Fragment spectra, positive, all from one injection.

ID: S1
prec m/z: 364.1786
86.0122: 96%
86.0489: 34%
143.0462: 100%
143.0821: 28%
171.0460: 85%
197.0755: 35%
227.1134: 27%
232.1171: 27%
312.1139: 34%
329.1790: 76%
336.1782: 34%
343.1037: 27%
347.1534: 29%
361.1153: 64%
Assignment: No confident match or formula. Elutes at 136 s.

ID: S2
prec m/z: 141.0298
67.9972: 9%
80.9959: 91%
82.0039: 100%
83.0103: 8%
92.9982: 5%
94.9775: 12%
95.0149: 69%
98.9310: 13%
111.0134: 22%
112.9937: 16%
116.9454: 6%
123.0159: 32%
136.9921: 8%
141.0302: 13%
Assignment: Likely formula C5H4N2O3 ([M+H]+, ion C5H5N2O3+). (p = 0.80). Elutes at 18 s.
Assigned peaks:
80.9959 C4HO2+
141.0302 precursor

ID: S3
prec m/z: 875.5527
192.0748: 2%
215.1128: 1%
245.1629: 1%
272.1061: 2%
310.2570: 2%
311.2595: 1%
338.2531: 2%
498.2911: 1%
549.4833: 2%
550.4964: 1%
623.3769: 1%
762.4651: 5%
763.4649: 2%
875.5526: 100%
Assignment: No annotation. Elutes at 315 s.

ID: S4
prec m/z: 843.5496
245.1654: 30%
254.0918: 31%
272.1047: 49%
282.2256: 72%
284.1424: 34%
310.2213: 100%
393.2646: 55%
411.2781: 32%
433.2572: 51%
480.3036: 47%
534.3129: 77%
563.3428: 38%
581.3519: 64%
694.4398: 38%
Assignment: No annotation. Elutes at 297 s.

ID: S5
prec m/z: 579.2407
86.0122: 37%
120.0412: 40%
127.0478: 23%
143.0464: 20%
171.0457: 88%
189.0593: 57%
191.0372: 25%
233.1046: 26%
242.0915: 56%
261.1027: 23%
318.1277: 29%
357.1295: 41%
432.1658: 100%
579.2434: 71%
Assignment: Candidate ion formulas, none certain: C33H37N2NaO4P+ 0.19. Elutes at 135 s.

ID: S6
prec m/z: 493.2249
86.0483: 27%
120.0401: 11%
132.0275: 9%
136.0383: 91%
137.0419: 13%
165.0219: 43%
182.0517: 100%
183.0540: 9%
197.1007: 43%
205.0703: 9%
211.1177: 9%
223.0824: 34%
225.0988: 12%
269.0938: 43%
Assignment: Unassigned. Elutes at 167 s.

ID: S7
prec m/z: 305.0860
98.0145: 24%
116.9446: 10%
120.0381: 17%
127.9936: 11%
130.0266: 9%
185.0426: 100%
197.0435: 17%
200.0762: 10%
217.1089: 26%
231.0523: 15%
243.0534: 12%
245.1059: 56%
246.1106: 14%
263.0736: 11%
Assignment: Mass differences fit C2H2O to 263.0736. Elutes at 76 s.

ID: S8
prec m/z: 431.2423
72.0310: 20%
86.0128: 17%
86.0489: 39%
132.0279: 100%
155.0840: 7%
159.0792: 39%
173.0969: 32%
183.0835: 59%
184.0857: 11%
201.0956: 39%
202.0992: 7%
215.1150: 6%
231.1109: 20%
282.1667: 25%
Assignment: Unassigned. Elutes at 110 s.

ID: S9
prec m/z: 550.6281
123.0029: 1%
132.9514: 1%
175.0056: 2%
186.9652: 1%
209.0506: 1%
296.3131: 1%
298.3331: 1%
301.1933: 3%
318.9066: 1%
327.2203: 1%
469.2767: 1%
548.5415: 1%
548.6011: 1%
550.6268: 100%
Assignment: Tentative composition C38H80N+. Elutes at 491 s.

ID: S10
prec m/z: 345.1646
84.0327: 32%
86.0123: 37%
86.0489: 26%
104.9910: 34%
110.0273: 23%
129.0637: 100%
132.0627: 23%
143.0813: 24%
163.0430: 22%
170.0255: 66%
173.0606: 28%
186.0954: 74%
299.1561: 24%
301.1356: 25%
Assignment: Mass differences fit CH2O2 to 299.1561. Elutes at 45 s.

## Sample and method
Organism: Photobacterium galatheae
Mass spectrometer: impact HD
Run details: medium: DSMZ medium 514; setting: growth temperature 28 C; extract: methanol; strain: DSM 100496
Study: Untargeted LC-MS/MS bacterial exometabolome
Keywords: Natural products
